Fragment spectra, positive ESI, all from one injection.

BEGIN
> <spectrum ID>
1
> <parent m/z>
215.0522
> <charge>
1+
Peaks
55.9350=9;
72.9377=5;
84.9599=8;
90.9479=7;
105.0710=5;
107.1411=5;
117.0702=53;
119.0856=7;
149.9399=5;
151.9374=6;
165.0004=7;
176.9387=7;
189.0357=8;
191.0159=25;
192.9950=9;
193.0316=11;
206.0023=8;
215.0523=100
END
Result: Likely iron adduct ion: FeC12H15+. (p = 0.80). It comes off at 4.5 min.

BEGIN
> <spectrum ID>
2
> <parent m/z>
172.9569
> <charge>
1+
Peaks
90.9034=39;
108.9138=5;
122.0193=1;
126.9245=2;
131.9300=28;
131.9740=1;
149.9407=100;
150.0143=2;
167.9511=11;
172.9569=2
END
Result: Reads as inorganic or metal-containing ion. (p = 0.80). It comes off at 5.0 min.

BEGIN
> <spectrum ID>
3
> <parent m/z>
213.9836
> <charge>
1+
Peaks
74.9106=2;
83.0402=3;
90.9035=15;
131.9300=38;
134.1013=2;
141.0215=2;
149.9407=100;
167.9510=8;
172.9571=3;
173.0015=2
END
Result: Reads as inorganic or metal-containing ion. (p = 0.80). It comes off at 5.6 min.

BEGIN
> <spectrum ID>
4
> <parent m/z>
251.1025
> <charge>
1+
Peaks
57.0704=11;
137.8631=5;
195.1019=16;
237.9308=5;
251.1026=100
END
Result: Ion formula probably C12H15N2O4+. (p = 0.52). It comes off at 4.5 min.
Peaks:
57.0704 = C4H9+
195.1019 = C11H15O3+ (CN2O lost)
251.1026 = C12H15N2O4+ precursor

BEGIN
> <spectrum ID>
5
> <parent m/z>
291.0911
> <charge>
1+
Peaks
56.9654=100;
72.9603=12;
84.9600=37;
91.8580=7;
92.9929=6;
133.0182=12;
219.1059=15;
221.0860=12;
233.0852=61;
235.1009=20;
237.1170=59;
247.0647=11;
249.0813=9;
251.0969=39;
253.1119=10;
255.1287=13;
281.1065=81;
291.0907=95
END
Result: Likely calcium adduct ion: CaC14H19O4+. (p = 0.89). It comes off at 4.5 min.

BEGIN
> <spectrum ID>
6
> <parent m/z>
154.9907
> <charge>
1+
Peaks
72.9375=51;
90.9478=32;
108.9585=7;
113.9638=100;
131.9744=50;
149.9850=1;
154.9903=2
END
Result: Reads as inorganic or metal-containing ion. (p = 0.80). It comes off at 5.1 min.

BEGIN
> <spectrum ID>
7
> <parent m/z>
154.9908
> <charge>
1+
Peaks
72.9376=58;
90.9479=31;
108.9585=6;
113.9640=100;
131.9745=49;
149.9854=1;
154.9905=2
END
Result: Reads as inorganic or metal-containing ion. (p = 0.80). It comes off at 5.6 min.

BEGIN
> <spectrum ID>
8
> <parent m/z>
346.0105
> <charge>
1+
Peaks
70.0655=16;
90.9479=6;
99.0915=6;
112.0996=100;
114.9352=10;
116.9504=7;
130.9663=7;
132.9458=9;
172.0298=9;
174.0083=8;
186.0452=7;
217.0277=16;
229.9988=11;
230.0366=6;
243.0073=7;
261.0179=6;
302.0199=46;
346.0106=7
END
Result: Losses from the precursor: CO2 to 302.0199. Fragments with one fitting formula: 99.0915 C5H11N2+, 70.0655 C4H8N+. Often a marker: 70.0655 (proline immonium); isomers are possible. It comes off at 5.0 min.

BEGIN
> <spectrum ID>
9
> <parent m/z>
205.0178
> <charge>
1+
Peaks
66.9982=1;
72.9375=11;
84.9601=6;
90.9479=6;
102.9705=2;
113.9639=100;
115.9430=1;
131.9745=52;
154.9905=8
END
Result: Reads as inorganic or metal-containing ion. (p = 0.80). It comes off at 5.2 min.

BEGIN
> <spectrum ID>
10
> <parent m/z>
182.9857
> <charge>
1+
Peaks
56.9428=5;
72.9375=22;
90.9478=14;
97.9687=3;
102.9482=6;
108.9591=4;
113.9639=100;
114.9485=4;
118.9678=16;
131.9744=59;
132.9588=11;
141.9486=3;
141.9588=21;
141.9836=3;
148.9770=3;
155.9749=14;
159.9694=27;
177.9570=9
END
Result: Reads as inorganic or metal-containing ion. (p = 0.80). It comes off at 5.4 min.

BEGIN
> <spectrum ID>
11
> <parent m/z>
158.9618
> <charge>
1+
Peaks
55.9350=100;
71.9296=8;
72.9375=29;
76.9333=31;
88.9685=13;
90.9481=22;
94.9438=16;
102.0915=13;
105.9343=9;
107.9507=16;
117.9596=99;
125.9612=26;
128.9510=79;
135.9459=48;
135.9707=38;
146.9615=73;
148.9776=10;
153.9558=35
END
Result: Reads as inorganic or metal-containing ion. (p = 0.80). It comes off at 5.2 min.

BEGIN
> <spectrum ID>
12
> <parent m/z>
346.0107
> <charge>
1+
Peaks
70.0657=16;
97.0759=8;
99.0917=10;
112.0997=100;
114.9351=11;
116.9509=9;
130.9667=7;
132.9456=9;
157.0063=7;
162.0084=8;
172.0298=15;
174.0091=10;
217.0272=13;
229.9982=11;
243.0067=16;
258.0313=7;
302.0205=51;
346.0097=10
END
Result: Losses from the precursor: CO2 to 302.0205. Fragments with one fitting formula: 99.0917 C5H11N2+, 97.0759 C5H9N2+, 70.0657 C4H8N+. Often a marker: 70.0657 (proline immonium); isomers are possible. It comes off at 5.5 min.

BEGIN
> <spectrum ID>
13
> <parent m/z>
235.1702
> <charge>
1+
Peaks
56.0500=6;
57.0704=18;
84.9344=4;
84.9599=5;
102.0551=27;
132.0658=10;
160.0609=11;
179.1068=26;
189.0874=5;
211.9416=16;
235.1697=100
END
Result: Ion formula probably C15H23O2+. It comes off at 5.4 min.

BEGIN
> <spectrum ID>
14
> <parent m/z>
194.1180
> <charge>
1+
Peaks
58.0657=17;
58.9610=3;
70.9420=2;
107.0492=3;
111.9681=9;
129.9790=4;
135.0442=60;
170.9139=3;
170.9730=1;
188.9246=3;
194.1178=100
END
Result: Tentatively (4-carboxyphenyl)methyl-trimethylazanium, C[N+](C)(C)Cc1ccc(C(=O)O)cc1 (C11H16NO2, [M]+). (p = 0.58). It comes off at 5.0 min.
Possible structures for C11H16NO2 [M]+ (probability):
(4-carboxyphenyl)methyl-trimethylazanium, C[N+](C)(C)Cc1ccc(C(=O)O)cc1, p=58%
(3-carboxyphenyl)methyl-trimethylazanium, C[N+](C)(C)Cc1cccc(C(=O)O)c1, p=6%
none of these, p=36%
Peaks:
58.0657 = C3H8N+
107.0492 = C7H7O+ (C4H9NO lost)
135.0442 = C8H7O2+ (C3H9N lost)
194.1178 = C11H16NO2+ precursor

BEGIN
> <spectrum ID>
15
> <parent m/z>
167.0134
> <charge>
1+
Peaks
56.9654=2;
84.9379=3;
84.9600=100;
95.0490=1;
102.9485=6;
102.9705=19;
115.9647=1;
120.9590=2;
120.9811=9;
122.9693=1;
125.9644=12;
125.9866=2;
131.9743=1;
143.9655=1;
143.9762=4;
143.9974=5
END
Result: Reads as inorganic or metal-containing ion. (p = 0.80). It comes off at 5.4 min.

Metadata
Organism or sample type: Homo sapiens
Acquired on: Q Exactive
Study design: The study compares plasma metabolomes between disease states, with matched samples from the same children.
Extract: methanol-water 4:1
Material: blood plasma
Clinical group: other illness (unspecified)
Method: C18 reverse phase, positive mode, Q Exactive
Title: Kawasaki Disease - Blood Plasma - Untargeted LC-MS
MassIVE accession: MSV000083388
